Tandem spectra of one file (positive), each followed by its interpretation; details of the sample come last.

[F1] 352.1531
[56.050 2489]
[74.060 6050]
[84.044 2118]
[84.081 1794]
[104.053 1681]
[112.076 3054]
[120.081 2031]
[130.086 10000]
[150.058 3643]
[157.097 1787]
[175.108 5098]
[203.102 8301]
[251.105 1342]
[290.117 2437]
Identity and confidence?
[M+H]+ of C13H25N3O6S; probably Thr-Thr-Met, CSCCC(NC(=O)C(NC(=O)C(N)C(C)O)C(C)O)C(=O)O or a near isomer. Confidence 0.71. tR 1.8 min.
Ranked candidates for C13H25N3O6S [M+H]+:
  Thr-Thr-Met, CSCCC(NC(=O)C(NC(=O)C(N)C(C)O)C(C)O)C(=O)O (0.71)
  something else (0.29)
Peaks:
  290.117 C11H20N3O4S+ (C2H6O2 lost)
  251.105 C9H19N2O4S+
  203.102 C8H15N2O4+
  175.108 C7H15N2O3+
  157.097 C7H13N2O2+
  150.058 C5H12NO2S+
  130.086 C6H12NO2+
  120.081 C8H10N+
  112.076 C6H10NO+
  104.053 C4H10NS+
  84.081 C5H10N+
  84.044 C4H6NO+
  74.060 C3H8NO+
  56.050 C3H6N+

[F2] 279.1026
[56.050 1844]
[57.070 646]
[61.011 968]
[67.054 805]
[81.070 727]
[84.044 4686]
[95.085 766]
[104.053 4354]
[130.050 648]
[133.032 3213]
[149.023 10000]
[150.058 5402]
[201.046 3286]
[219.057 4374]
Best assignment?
Fragments with one fitting formula: 130.050 C5H8NO3+, 95.085 C7H11+, 84.044 C4H6NO+, 81.070 C6H9+, 67.054 C5H7+, 57.070 C4H9+, 56.050 C3H6N+. Commonly read as 84.044 (glutamate or glutamine fragment), though other structures fit. Formula: undetermined. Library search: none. tR 1.9 min.

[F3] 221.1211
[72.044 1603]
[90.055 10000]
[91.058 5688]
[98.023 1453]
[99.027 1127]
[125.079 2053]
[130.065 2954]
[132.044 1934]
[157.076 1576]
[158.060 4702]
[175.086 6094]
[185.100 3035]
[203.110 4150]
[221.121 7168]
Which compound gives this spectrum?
Ion formula C9H18NO5+; adduct and structure open. What was isolated is the M+1 isotope of that ion. tR 1.9 min.

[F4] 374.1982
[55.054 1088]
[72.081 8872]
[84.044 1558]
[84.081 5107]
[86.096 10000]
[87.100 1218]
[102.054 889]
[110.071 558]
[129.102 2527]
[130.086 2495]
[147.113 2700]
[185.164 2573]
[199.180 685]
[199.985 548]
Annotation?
Fragments with one fitting formula: 147.113 C6H15N2O2+, 130.086 C6H12NO2+, 129.102 C6H13N2O+, 110.071 C5H8N3+, 102.054 C4H8NO2+, 86.096 C5H12N+, 84.081 C5H10N+, 84.044 C4H6NO+, 72.081 C4H10N+, 55.054 C4H7+. Commonly read as 86.096 (leucine or isoleucine immonium), 84.081 (lysine or pipecolate immonium), 84.044 (glutamate or glutamine fragment), though other structures fit. Formula: undetermined. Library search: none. tR 2.2 min.

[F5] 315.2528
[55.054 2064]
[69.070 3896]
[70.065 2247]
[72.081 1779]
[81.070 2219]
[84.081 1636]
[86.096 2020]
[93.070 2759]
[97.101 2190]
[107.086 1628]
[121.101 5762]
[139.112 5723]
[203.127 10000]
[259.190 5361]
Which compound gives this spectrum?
Neutral losses: C4H8 to 259.190. Fragments with one fitting formula: 139.112 C9H15O+, 107.086 C8H11+, 97.101 C7H13+, 93.070 C7H9+, 86.096 C5H12N+, 84.081 C5H10N+, 81.070 C6H9+, 72.081 C4H10N+, 70.065 C4H8N+, 69.070 C5H9+, 55.054 C4H7+. Commonly read as 86.096 (leucine or isoleucine immonium), 84.081 (lysine or pipecolate immonium), 70.065 (proline immonium), though other structures fit. Formula: undetermined. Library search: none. tR 2.6 min.

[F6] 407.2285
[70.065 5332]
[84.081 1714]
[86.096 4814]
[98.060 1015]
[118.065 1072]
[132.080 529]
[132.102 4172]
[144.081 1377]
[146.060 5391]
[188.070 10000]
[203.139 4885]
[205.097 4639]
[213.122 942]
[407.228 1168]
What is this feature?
Ion formula probably C20H31N4O5+. Confidence 0.50. tR 2.9 min.
Peaks:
  407.228 C20H31N4O5+ precursor
  213.122 C10H17N2O3+
  205.097 C11H13N2O2+
  203.139 C9H19N2O3+
  188.070 C11H10NO2+
  146.060 C9H8NO+
  144.081 C10H10N+
  132.102 C6H14NO2+
  132.080 C9H10N+
  118.065 C8H8N+
  98.060 C5H8NO+
  86.096 C5H12N+
  84.081 C5H10N+
  70.065 C4H8N+

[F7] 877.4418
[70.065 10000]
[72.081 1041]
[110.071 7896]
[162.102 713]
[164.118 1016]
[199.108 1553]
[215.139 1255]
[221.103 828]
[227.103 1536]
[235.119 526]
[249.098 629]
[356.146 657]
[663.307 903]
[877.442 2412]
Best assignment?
Fragments with one fitting formula: 164.118 C9H14N3+, 162.102 C9H12N3+, 110.071 C5H8N3+, 72.081 C4H10N+, 70.065 C4H8N+. Commonly read as 110.071 (histidine immonium), 70.065 (proline immonium), though other structures fit. Formula: undetermined. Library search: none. tR 3.3 min.

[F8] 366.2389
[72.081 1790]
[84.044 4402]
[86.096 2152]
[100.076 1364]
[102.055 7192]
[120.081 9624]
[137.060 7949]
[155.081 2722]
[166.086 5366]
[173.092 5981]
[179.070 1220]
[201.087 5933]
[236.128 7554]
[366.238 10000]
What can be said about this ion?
Likely formula C19H31N3O4 ([M+H]+, ion C19H32N3O4+). Confidence 0.89. tR 3.5 min.
Ranked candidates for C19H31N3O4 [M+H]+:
  COc1cc(CCC(=O)NCCCNCCCCNC(C)=O)ccc1O (in silico) (0.07)
  COc1cc(CCC(=O)NCCCCNCCCNC(C)=O)ccc1O (in silico) (0.06)
  something else (0.87)
Peaks:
  366.238 C19H32N3O4+ precursor
  236.128 C13H18NO3+
  201.087 C8H13N2O4+
  179.070 C10H11O3+
  173.092 C7H13N2O3+
  166.086 C9H12NO2+
  155.081 C7H11N2O2+
  137.060 C8H9O2+
  120.081 C8H10N+
  102.055 C4H8NO2+
  100.076 C5H10NO+
  86.096 C5H12N+
  84.044 C4H6NO+
  72.081 C4H10N+

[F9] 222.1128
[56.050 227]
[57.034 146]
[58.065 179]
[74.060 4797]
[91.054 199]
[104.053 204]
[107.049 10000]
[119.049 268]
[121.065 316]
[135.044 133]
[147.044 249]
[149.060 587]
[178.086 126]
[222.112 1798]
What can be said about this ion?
Likely formula C12H15NO3 ([M+H]+, ion C12H16NO3+). Confidence 0.78. tR 3.5 min.
Peaks:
  222.112 C12H16NO3+ precursor
  149.060 C9H9O2+ (C3H7NO lost)
  107.049 C7H7O+
  74.060 C3H8NO+

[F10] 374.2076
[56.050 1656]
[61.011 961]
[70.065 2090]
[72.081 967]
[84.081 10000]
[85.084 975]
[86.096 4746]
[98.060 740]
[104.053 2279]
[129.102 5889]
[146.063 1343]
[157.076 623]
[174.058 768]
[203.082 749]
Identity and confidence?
Fragments with one fitting formula: 157.076 C10H9N2+, 129.102 C6H13N2O+, 98.060 C5H8NO+, 86.096 C5H12N+, 84.081 C5H10N+, 72.081 C4H10N+, 70.065 C4H8N+, 56.050 C3H6N+. Commonly read as 86.096 (leucine or isoleucine immonium), 84.081 (lysine or pipecolate immonium), 70.065 (proline immonium), though other structures fit. Ranked ion formulas (unconfirmed): C20H28N3O4+, score 0.30. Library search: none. tR 3.7 min.

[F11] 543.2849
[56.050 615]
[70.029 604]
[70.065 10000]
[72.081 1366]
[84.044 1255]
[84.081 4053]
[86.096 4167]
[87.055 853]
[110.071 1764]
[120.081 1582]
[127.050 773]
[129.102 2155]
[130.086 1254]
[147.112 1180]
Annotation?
Fragments with one fitting formula: 147.112 C6H15N2O2+, 130.086 C6H12NO2+, 129.102 C6H13N2O+, 127.050 C5H7N2O2+, 120.081 C8H10N+, 110.071 C5H8N3+, 87.055 C3H7N2O+, 86.096 C5H12N+, 84.081 C5H10N+, 84.044 C4H6NO+, 72.081 C4H10N+, 70.065 C4H8N+, 70.029 C3H4NO+, 56.050 C3H6N+. Commonly read as 120.081 (phenylalanine immonium), 110.071 (histidine immonium), 86.096 (leucine or isoleucine immonium), though other structures fit. Formula: undetermined. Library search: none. tR 3.7 min.

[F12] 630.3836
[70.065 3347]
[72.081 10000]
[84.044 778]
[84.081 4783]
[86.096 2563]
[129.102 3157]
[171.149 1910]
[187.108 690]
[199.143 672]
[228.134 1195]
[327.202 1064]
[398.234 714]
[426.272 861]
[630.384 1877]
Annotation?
Fragments with one fitting formula: 129.102 C6H13N2O+, 86.096 C5H12N+, 84.081 C5H10N+, 84.044 C4H6NO+, 72.081 C4H10N+, 70.065 C4H8N+. Commonly read as 86.096 (leucine or isoleucine immonium), 84.081 (lysine or pipecolate immonium), 70.065 (proline immonium), though other structures fit. Formula: undetermined. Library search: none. tR 3.8 min.

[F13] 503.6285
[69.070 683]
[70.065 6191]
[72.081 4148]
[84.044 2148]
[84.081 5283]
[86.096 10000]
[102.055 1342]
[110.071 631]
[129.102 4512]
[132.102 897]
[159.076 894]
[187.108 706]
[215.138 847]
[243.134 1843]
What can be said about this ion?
Fragments with one fitting formula: 159.076 C6H11N2O3+, 132.102 C6H14NO2+, 129.102 C6H13N2O+, 110.071 C5H8N3+, 102.055 C4H8NO2+, 86.096 C5H12N+, 84.081 C5H10N+, 84.044 C4H6NO+, 72.081 C4H10N+, 70.065 C4H8N+, 69.070 C5H9+. Commonly read as 86.096 (leucine or isoleucine immonium), 84.081 (lysine or pipecolate immonium), 84.044 (glutamate or glutamine fragment), though other structures fit. Formula: undetermined. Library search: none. tR 3.9 min.

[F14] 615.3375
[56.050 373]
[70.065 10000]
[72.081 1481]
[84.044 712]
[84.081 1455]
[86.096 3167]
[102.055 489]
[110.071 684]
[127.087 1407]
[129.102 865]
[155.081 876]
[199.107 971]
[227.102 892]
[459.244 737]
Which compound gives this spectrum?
Fragments with one fitting formula: 155.081 C7H11N2O2+, 129.102 C6H13N2O+, 127.087 C6H11N2O+, 110.071 C5H8N3+, 86.096 C5H12N+, 84.081 C5H10N+, 84.044 C4H6NO+, 72.081 C4H10N+, 70.065 C4H8N+. Commonly read as 86.096 (leucine or isoleucine immonium), 70.065 (proline immonium), though other structures fit. Formula: undetermined. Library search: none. tR 3.9 min.

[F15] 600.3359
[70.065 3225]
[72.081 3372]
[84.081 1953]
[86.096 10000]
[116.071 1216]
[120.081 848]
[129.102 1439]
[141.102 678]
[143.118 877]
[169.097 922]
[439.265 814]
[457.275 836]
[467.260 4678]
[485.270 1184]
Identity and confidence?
Fragments with one fitting formula: 143.118 C7H15N2O+, 141.102 C7H13N2O+, 129.102 C6H13N2O+, 120.081 C8H10N+, 116.071 C5H10NO2+, 86.096 C5H12N+, 84.081 C5H10N+, 72.081 C4H10N+, 70.065 C4H8N+. Commonly read as 86.096 (leucine or isoleucine immonium), 84.081 (lysine or pipecolate immonium), 70.065 (proline immonium), though other structures fit. Formula: undetermined. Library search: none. tR 3.9 min.

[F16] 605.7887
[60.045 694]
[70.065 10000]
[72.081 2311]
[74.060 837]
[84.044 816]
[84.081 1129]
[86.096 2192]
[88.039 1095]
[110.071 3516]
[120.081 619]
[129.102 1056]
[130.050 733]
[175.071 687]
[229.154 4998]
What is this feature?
Fragments with one fitting formula: 130.050 C5H8NO3+, 129.102 C6H13N2O+, 120.081 C8H10N+, 110.071 C5H8N3+, 88.039 C3H6NO2+, 86.096 C5H12N+, 84.081 C5H10N+, 84.044 C4H6NO+, 74.060 C3H8NO+, 72.081 C4H10N+, 70.065 C4H8N+, 60.045 C2H6NO+. Commonly read as 110.071 (histidine immonium), 86.096 (leucine or isoleucine immonium), 70.065 (proline immonium), though other structures fit. Formula: undetermined. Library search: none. tR 3.9 min.

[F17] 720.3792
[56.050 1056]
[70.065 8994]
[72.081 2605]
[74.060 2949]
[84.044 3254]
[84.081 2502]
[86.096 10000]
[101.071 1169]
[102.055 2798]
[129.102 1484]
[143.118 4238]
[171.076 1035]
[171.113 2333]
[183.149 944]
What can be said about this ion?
Fragments with one fitting formula: 171.113 C8H15N2O2+, 171.076 C7H11N2O3+, 143.118 C7H15N2O+, 129.102 C6H13N2O+, 102.055 C4H8NO2+, 101.071 C4H9N2O+, 86.096 C5H12N+, 84.081 C5H10N+, 84.044 C4H6NO+, 74.060 C3H8NO+, 72.081 C4H10N+, 70.065 C4H8N+, 56.050 C3H6N+. Commonly read as 86.096 (leucine or isoleucine immonium), 84.081 (lysine or pipecolate immonium), 84.044 (glutamate or glutamine fragment), though other structures fit. Formula: undetermined. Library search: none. tR 4.0 min.

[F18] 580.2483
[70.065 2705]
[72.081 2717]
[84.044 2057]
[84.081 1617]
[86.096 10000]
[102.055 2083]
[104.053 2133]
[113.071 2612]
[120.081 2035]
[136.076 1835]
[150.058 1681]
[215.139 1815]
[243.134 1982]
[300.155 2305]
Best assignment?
Fragments with one fitting formula: 136.076 C8H10NO+, 120.081 C8H10N+, 113.071 C5H9N2O+, 102.055 C4H8NO2+, 86.096 C5H12N+, 84.081 C5H10N+, 84.044 C4H6NO+, 72.081 C4H10N+, 70.065 C4H8N+. Commonly read as 136.076 (tyrosine immonium), 120.081 (phenylalanine immonium), 86.096 (leucine or isoleucine immonium), though other structures fit. Formula: undetermined. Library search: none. tR 4.0 min.

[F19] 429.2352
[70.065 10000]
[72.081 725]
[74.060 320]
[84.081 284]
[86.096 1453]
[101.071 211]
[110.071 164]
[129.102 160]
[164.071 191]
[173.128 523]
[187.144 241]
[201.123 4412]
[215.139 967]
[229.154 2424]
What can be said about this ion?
Fragments with one fitting formula: 173.128 C8H17N2O2+, 86.096 C5H12N+, 72.081 C4H10N+, 70.065 C4H8N+. Commonly read as 70.065 (proline immonium), though other structures fit. Formula: undetermined. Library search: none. tR 4.0 min.

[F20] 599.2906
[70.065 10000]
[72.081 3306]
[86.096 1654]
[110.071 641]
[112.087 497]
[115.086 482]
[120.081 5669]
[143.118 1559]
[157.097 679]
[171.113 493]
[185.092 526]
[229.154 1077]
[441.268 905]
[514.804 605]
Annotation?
Fragments with one fitting formula: 157.097 C7H13N2O2+, 143.118 C7H15N2O+, 120.081 C8H10N+, 110.071 C5H8N3+, 86.096 C5H12N+, 72.081 C4H10N+, 70.065 C4H8N+. Commonly read as 120.081 (phenylalanine immonium), 86.096 (leucine or isoleucine immonium), 70.065 (proline immonium), though other structures fit. Formula: undetermined. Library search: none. tR 4.1 min.

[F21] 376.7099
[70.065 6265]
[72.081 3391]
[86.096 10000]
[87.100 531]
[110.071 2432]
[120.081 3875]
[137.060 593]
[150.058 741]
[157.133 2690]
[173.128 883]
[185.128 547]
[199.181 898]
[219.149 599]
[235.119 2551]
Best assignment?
Fragments with one fitting formula: 173.128 C8H17N2O2+, 157.133 C8H17N2O+, 120.081 C8H10N+, 110.071 C5H8N3+, 86.096 C5H12N+, 72.081 C4H10N+, 70.065 C4H8N+. Commonly read as 120.081 (phenylalanine immonium), 110.071 (histidine immonium), 86.096 (leucine or isoleucine immonium), though other structures fit. Formula: undetermined. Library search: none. tR 4.1 min.

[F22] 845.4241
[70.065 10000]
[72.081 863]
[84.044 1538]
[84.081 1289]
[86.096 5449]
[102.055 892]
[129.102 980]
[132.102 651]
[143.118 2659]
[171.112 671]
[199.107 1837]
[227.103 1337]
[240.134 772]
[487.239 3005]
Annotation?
Fragments with one fitting formula: 171.112 C8H15N2O2+, 143.118 C7H15N2O+, 132.102 C6H14NO2+, 102.055 C4H8NO2+, 86.096 C5H12N+, 84.081 C5H10N+, 84.044 C4H6NO+, 72.081 C4H10N+, 70.065 C4H8N+. Commonly read as 86.096 (leucine or isoleucine immonium), 84.044 (glutamate or glutamine fragment), 70.065 (proline immonium), though other structures fit. Formula: undetermined. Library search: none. tR 4.1 min.

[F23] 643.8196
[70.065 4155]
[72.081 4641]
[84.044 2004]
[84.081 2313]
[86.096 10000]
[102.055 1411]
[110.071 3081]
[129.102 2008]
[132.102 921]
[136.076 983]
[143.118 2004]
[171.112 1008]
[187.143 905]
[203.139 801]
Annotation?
Fragments with one fitting formula: 143.118 C7H15N2O+, 136.076 C8H10NO+, 132.102 C6H14NO2+, 129.102 C6H13N2O+, 110.071 C5H8N3+, 102.055 C4H8NO2+, 86.096 C5H12N+, 84.081 C5H10N+, 84.044 C4H6NO+, 72.081 C4H10N+, 70.065 C4H8N+. Commonly read as 110.071 (histidine immonium), 86.096 (leucine or isoleucine immonium), 84.081 (lysine or pipecolate immonium), though other structures fit. Formula: undetermined. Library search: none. tR 4.1 min.

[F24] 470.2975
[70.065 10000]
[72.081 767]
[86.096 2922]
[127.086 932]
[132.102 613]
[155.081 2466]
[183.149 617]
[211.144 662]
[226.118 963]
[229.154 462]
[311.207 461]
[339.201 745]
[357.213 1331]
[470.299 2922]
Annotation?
Likely formula C22H39N5O6 ([M+H]+, ion C22H40N5O6+). Confidence 0.87. tR 4.1 min.
Peaks:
  470.299 C22H40N5O6+ precursor
  357.213 C16H29N4O5+
  339.201 C16H27N4O4+
  311.207 C15H27N4O3+
  229.154 C11H21N2O3+
  226.118 C10H16N3O3+
  211.144 C11H19N2O2+
  183.149 C10H19N2O+
  155.081 C7H11N2O2+
  132.102 C6H14NO2+
  127.086 C6H11N2O+
  86.096 C5H12N+
  72.081 C4H10N+
  70.065 C4H8N+

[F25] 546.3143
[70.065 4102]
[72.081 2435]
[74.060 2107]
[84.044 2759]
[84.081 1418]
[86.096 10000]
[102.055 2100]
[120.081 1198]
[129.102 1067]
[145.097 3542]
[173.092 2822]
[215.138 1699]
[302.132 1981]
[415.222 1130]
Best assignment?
Likely formula C24H43N5O9 ([M+H]+, ion C24H44N5O9+). Class: Carboxylic acids and derivatives. Confidence 0.89. tR 4.2 min.
Peaks:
  415.222 C23H31N2O5+
  215.138 C10H19N2O3+
  173.092 C7H13N2O3+
  145.097 C6H13N2O2+
  129.102 C6H13N2O+
  120.081 C8H10N+
  102.055 C4H8NO2+
  86.096 C5H12N+
  84.081 C5H10N+
  84.044 C4H6NO+
  74.060 C3H8NO+
  72.081 C4H10N+
  70.065 C4H8N+

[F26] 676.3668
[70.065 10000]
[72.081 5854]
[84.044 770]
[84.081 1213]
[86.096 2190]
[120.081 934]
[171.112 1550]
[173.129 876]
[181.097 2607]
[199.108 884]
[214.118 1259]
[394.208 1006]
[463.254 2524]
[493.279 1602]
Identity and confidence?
Likely formula C32H49N7O9 ([M+H]+, ion C32H50N7O9+). Class: Carboxylic acids and derivatives. Confidence 0.87. tR 4.3 min.
Peaks:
  463.254 C23H35N4O6+
  214.118 C9H16N3O3+
  199.108 C9H15N2O3+
  181.097 C9H13N2O2+
  173.129 C8H17N2O2+
  171.112 C8H15N2O2+
  120.081 C8H10N+
  86.096 C5H12N+
  84.081 C5H10N+
  84.044 C4H6NO+
  72.081 C4H10N+
  70.065 C4H8N+

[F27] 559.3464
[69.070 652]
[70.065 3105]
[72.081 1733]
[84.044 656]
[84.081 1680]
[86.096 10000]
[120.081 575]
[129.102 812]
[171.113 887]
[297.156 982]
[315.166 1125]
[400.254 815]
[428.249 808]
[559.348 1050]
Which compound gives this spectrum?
Likely formula C25H46N6O8 ([M+H]+, ion C25H47N6O8+). This scan alone may not settle the call. Confidence 0.81. tR 4.3 min.
Peaks:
  559.348 C25H47N6O8+ precursor
  428.249 C19H34N5O6+
  400.254 C18H34N5O5+
  315.166 C13H23N4O5+
  297.156 C13H21N4O4+
  171.113 C8H15N2O2+
  129.102 C6H13N2O+
  120.081 C8H10N+
  86.096 C5H12N+
  84.081 C5H10N+
  84.044 C4H6NO+
  72.081 C4H10N+
  70.065 C4H8N+
  69.070 C5H9+

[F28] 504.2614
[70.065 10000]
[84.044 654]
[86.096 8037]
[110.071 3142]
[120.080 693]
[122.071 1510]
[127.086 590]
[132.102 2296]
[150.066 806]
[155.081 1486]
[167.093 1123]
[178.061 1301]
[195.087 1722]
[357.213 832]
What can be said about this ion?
Fragments with one fitting formula: 155.081 C7H11N2O2+, 132.102 C6H14NO2+, 127.086 C6H11N2O+, 122.071 C6H8N3+, 120.080 C8H10N+, 110.071 C5H8N3+, 86.096 C5H12N+, 84.044 C4H6NO+, 70.065 C4H8N+. Commonly read as 110.071 (histidine immonium), 86.096 (leucine or isoleucine immonium), 70.065 (proline immonium), though other structures fit. Formula: undetermined. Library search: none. tR 4.4 min.

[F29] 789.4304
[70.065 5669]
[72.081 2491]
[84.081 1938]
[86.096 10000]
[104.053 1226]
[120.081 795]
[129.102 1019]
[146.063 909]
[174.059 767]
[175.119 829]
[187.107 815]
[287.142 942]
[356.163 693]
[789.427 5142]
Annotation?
Ion formula probably C33H61N10O10S+. Confidence 0.71. tR 4.4 min.
Peaks:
  789.427 C33H61N10O10S+ precursor
  187.107 C8H15N2O3+
  175.119 C6H15N4O2+
  174.059 C7H12NO2S+
  146.063 C6H12NOS+
  129.102 C6H13N2O+
  120.081 C8H10N+
  104.053 C4H10NS+
  86.096 C5H12N+
  84.081 C5H10N+
  72.081 C4H10N+
  70.065 C4H8N+

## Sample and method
Organism: Mus musculus
Acquired on: Q Exactive
Data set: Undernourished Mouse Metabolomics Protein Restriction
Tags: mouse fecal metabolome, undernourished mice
